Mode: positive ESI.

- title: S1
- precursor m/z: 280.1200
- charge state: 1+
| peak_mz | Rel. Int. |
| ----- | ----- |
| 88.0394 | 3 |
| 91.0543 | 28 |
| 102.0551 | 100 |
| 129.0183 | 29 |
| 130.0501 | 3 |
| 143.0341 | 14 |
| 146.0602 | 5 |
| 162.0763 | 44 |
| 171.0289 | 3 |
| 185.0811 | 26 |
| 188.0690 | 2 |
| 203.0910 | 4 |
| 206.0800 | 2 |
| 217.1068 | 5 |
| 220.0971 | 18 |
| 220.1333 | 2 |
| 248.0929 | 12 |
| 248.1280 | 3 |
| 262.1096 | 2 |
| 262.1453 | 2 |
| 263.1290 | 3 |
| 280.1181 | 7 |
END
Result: Mass differences fit CH4O to 248.0929. By mass alone: 162.0763 C6H12NO4+, 143.0341 C6H7O4+, 129.0183 C5H5O4+, 102.0551 C4H8NO2+, 91.0543 C7H7+. No confident formula. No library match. RT 6.2 min.

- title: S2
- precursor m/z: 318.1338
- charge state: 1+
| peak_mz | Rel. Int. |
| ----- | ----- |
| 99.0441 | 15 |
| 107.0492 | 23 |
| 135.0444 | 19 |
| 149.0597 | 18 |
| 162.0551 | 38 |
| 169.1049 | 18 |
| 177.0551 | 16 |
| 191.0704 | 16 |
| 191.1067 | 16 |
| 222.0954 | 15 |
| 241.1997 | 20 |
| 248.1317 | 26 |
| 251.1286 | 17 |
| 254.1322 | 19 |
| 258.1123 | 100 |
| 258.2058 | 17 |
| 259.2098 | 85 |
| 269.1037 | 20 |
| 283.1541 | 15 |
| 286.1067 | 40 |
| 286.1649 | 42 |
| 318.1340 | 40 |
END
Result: Best ion formula, uncertain: C17H20NO5+. RT 6.2 min.
Annotated peaks: m/z 318.1340 precursor; m/z 286.1067 C16H16NO4+ loss of CH4O; m/z 258.1123 C15H16NO3+ loss of C2H4O2; m/z 251.1286 C14H19O4+ loss of C3HNO; m/z 191.1067 C12H15O2+ loss of C5H5NO3; m/z 191.0704 C11H11O3+ loss of C6H9NO2; m/z 177.0551 C10H9O3+ loss of C7H11NO2; m/z 162.0551 C9H8NO2+ loss of C8H12O3; m/z 149.0597 C9H9O2+ loss of C8H11NO3; m/z 135.0444 C8H7O2+ loss of C9H13NO3; m/z 107.0492 C7H7O+; m/z 99.0441 C5H7O2+

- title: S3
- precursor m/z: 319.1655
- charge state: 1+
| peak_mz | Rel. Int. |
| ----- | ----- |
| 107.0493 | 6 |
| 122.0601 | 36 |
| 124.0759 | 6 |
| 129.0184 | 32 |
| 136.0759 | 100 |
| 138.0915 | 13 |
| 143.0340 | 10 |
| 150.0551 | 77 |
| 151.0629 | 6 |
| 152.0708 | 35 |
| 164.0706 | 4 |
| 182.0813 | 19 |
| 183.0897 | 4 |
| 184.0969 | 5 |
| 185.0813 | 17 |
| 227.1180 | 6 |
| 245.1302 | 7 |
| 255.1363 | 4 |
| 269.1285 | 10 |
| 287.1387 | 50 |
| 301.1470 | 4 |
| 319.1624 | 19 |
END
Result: Best ion formula, uncertain: C17H23N2O4+. RT 6.2 min.
Annotated peaks: m/z 319.1624 precursor; m/z 287.1387 C16H19N2O3+ loss of CH4O; m/z 269.1285 C16H17N2O2+ loss of CH6O2; m/z 227.1180 C14H15N2O+ loss of C3H8O3; m/z 185.0813 C9H13O4+ loss of C8H10N2; m/z 184.0969 C9H14NO3+ loss of C8H9NO; m/z 182.0813 C9H12NO3+ loss of C8H11NO; m/z 164.0706 C9H10NO2+ loss of C8H13NO2; m/z 152.0708 C8H10NO2+ loss of C9H13NO2; m/z 150.0551 C8H8NO2+ loss of C9H15NO2; m/z 143.0340 C6H7O4+ loss of C11H16N2; m/z 138.0915 C8H12NO+ loss of C9H11NO3; m/z 136.0759 C8H10NO+ loss of C9H13NO3; m/z 129.0184 C5H5O4+ loss of C12H18N2; m/z 124.0759 C7H10NO+ loss of C10H13NO3; m/z 122.0601 C7H8NO+ loss of C10H15NO3; m/z 107.0493 C7H7O+

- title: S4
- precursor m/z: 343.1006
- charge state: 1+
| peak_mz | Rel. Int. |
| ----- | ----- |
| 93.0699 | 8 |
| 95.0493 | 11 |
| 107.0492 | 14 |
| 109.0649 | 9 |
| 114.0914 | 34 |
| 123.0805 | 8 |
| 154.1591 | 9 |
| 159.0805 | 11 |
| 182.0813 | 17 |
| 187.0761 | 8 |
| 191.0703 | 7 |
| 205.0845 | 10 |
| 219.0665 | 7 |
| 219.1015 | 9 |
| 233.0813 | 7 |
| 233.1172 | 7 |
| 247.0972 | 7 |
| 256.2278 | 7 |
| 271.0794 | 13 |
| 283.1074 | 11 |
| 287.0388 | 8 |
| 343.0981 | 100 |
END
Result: Mass differences fit C4H8 to 287.0388. By mass alone: 123.0805 C8H11O+, 114.0914 C6H12NO+, 109.0649 C7H9O+, 107.0492 C7H7O+, 95.0493 C6H7O+, 93.0699 C7H9+. No confident formula. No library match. RT 6.2 min.

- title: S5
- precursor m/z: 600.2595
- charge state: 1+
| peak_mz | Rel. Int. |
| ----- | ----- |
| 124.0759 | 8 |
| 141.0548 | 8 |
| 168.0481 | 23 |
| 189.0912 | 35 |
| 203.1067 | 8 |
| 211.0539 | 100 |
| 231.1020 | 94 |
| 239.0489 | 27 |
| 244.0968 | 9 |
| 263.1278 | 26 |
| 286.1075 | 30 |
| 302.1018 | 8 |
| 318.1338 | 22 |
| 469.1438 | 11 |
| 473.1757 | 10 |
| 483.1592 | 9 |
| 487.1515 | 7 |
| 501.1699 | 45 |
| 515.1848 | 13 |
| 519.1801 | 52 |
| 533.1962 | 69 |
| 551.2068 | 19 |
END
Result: Best ion formula, uncertain: C35H38NO8+. RT 6.2 min.
Annotated peaks: m/z 551.2068 C34H31O7+ loss of CH7NO; m/z 533.1962 C34H29O6+ loss of CH9NO2; m/z 519.1801 C33H27O6+ loss of C2H11NO2; m/z 515.1848 C34H27O5+ loss of CH11NO3; m/z 501.1699 C33H25O5+ loss of C2H13NO3; m/z 483.1592 C33H23O4+ loss of C2H15NO4; m/z 473.1757 C32H25O4+ loss of C3H13NO4; m/z 469.1438 C32H21O4+ loss of C3H17NO4; m/z 318.1338 C17H20NO5+; m/z 302.1018 C16H16NO5+; m/z 286.1075 C16H16NO4+; m/z 263.1278 C15H19O4+; m/z 244.0968 C14H14NO3+; m/z 231.1020 C14H15O3+; m/z 203.1067 C13H15O2+; m/z 189.0912 C12H13O2+; m/z 141.0548 C7H9O3+; m/z 124.0759 C7H10NO+

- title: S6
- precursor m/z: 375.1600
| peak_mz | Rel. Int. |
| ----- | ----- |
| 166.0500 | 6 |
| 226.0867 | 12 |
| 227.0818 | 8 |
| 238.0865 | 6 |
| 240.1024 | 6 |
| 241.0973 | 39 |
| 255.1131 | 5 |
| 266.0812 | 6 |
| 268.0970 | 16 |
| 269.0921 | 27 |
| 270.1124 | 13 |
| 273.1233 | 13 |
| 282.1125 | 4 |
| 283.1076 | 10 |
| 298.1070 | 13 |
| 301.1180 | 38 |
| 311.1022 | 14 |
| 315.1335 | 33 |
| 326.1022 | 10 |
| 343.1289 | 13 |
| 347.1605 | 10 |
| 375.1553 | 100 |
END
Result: Likely metal adduct ion. RT 6.2 min.

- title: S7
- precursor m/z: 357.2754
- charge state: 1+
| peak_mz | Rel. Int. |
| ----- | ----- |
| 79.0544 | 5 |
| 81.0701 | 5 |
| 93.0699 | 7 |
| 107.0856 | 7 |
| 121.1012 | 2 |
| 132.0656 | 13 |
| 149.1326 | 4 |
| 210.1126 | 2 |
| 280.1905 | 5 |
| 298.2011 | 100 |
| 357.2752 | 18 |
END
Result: Mass differences fit C3H9N to 298.2011. Candidate ion formulas, none certain: C19H37N2O4+, score 0.81. The first would be C19H36N2O4 as [M+H]+. If C19H37N2O4+: peaks explained: 298.2011 C16H28NO4+, 280.1905 C16H26NO3+, 132.0656 C5H10NO3+, 107.0856 C8H11+, 93.0699 C7H9+, 81.0701 C6H9+, 79.0544 C6H7+. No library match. RT 6.2 min.

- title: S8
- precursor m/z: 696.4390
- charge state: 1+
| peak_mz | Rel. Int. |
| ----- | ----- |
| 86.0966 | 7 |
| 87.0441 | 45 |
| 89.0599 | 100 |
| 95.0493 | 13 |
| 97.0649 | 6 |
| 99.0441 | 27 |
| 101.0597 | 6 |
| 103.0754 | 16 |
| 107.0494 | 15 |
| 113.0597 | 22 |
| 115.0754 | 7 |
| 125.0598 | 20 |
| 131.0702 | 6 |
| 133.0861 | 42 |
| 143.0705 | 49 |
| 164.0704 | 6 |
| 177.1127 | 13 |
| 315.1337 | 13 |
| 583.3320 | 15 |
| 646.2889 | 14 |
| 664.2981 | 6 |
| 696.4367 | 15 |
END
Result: Tentatively HO-PEG15-OH, OCCOCCOCCOCCOCCOCCOCCOCCOCCOCCOCCOCCOCCOCCOCCO or a related isomer (C30H62O16, [M+NH4]+). The call may need more than this one scan. RT 6.2 min.
Structure candidates for C30H62O16 [M+NH4]+, most likely first: HO-PEG15-OH, OCCOCCOCCOCCOCCOCCOCCOCCOCCOCCOCCOCCOCCOCCOCCO: 27%; something else: 73%
Annotated peaks: m/z 696.4367 precursor; m/z 583.3320 C27H51O13+ loss of C3H15NO3; m/z 177.1127 C8H17O4+; m/z 164.0704 C9H10NO2+; m/z 143.0705 C7H11O3+; m/z 133.0861 C6H13O3+; m/z 131.0702 C6H11O3+; m/z 125.0598 C7H9O2+; m/z 115.0754 C6H11O2+; m/z 113.0597 C6H9O2+; m/z 107.0494 C7H7O+; m/z 103.0754 C5H11O2+; m/z 101.0597 C5H9O2+; m/z 99.0441 C5H7O2+; m/z 97.0649 C6H9O+; m/z 95.0493 C6H7O+; m/z 89.0599 C4H9O2+; m/z 87.0441 C4H7O2+

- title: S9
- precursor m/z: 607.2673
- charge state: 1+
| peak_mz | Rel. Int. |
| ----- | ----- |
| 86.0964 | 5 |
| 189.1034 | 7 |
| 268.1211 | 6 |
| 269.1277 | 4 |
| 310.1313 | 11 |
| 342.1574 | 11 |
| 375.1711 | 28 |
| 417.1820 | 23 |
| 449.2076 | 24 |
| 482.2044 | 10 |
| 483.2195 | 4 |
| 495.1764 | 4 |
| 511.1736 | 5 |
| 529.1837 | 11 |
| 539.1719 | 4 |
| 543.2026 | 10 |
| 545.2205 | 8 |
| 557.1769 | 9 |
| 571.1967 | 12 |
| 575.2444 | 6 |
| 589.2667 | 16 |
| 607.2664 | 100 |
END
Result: By mass alone: 86.0964 C5H12N+. No confident formula. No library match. RT 6.3 min.

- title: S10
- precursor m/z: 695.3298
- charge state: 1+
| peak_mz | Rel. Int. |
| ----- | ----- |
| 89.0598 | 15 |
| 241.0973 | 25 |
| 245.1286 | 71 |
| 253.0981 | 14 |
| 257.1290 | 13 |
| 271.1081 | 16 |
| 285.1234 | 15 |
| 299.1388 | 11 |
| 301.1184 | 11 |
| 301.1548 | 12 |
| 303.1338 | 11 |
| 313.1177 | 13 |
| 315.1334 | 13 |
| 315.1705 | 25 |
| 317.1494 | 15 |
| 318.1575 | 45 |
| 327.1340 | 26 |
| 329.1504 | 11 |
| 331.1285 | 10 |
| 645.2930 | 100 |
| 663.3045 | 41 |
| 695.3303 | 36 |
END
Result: Mass differences fit CH4O to 663.3045. By mass alone: 89.0598 C4H9O2+. No confident formula. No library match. RT 6.3 min.

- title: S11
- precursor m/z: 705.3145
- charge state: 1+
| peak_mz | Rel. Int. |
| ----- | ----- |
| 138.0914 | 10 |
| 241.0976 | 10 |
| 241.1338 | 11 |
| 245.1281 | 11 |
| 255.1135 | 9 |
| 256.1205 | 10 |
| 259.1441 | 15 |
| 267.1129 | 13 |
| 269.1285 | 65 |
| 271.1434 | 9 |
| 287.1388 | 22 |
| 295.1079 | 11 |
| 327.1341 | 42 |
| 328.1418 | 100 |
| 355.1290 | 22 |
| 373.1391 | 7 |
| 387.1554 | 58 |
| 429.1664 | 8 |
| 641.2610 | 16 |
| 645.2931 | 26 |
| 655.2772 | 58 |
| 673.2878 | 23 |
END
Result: Mass differences fit CH4O to 673.2878, C2H4O2 to 645.2931. Candidate ion formulas, none certain: C38H49N4O5S2+, score 0.54. The first would be C38H48N4O5S2 as [M+H]+. If C38H49N4O5S2+: assigned ions: 673.2878 C37H45N4O4S2+, 655.2772 C37H43N4O3S2+, 645.2931 C36H45N4O3S2+, 641.2610 C36H41N4O3S2+, 429.1664 C23H29N2O2S2+, 387.1554 C21H27N2OS2+, 327.1341 C18H19N2O4+, 271.1434 C8H23N4O4S+, 259.1441 C15H19N2O2+, 255.1135 C15H15N2O2+, 245.1281 C14H17N2O2+, 138.0914 C8H12NO+. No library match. RT 6.3 min.

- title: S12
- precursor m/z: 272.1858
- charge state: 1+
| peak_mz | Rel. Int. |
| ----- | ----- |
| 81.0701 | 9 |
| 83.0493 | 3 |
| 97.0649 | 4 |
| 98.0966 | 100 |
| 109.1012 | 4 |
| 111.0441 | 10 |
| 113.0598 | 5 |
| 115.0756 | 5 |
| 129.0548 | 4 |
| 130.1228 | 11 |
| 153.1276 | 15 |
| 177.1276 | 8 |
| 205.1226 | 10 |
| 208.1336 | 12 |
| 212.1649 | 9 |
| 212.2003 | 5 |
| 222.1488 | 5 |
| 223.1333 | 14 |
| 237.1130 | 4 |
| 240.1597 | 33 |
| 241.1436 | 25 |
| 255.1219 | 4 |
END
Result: C14H26NO4+; most likely C14H25NO4 as [M+H]+. No structure assigned. RT 6.3 min.
Annotated peaks: m/z 241.1436 C13H21O4+ loss of CH5N; m/z 240.1597 C13H22NO3+ loss of CH4O; m/z 223.1333 C13H19O3+ loss of CH7NO; m/z 222.1488 C13H20NO2+ loss of CH6O2; m/z 212.1649 C12H22NO2+ loss of C2H4O2; m/z 208.1336 C12H18NO2+ loss of C2H8O2; m/z 205.1226 C13H17O2+ loss of CH9NO2; m/z 177.1276 C12H17O+ loss of C2H9NO3; m/z 153.1276 C10H17O+ loss of C4H9NO3; m/z 130.1228 C7H16NO+ loss of C7H10O3; m/z 129.0548 C6H9O3+ loss of C8H17NO; m/z 115.0756 C6H11O2+ loss of C8H15NO2; m/z 113.0598 C6H9O2+ loss of C8H17NO2; m/z 111.0441 C6H7O2+ loss of C8H19NO2; m/z 98.0966 C6H12N+ loss of C8H14O4; m/z 81.0701 C6H9+ loss of C8H17NO4

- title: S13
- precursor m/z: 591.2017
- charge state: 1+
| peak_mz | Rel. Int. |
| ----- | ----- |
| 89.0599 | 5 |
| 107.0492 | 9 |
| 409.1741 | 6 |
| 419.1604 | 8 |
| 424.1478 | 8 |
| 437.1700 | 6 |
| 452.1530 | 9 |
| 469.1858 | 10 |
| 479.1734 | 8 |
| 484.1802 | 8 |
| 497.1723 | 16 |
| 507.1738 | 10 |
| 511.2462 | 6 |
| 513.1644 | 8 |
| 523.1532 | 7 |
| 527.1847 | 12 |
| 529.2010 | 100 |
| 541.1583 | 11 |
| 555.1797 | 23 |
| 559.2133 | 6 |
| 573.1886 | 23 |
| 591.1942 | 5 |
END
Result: Mass differences fit 2 H2O to 555.1797, CH2O2 + H2O to 527.1847. By mass alone: 107.0492 C7H7O+, 89.0599 C4H9O2+. Candidate ion formulas, none certain: C28H35N2O10S+, score 0.46. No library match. RT 6.3 min.

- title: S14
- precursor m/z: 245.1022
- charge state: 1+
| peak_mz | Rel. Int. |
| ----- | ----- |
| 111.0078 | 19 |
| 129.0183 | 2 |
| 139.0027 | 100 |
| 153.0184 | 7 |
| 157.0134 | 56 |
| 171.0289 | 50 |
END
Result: C11H17O6+; most likely C11H16O6 as [M+H]+. No structure assigned. RT 6.3 min.
Annotated peaks: m/z 171.0289 C7H7O5+ loss of C4H10O; m/z 157.0134 C6H5O5+ loss of C5H12O; m/z 111.0078 C5H3O3+ loss of C6H14O3

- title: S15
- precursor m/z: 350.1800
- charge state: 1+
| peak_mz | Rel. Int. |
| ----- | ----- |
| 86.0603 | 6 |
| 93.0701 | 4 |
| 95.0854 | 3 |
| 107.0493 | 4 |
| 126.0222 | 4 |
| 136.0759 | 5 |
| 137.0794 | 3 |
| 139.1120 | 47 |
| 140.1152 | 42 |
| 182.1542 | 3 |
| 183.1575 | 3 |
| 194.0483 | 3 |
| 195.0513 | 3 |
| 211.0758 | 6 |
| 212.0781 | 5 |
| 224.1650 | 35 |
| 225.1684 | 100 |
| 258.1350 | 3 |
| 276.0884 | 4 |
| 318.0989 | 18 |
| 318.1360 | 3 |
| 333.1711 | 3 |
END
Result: By mass alone: 139.1120 C9H15O+, 136.0759 C8H10NO+, 86.0603 C4H8NO+. No confident formula. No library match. RT 6.4 min.

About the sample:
Source given for the study: environmental samples
Instrument: Q Exactive
Run details: setting: coral reef, Moorea; material: reef seawater dissolved organic matter (PPL extract); extract: solid-phase extraction (PPL)
Dataset: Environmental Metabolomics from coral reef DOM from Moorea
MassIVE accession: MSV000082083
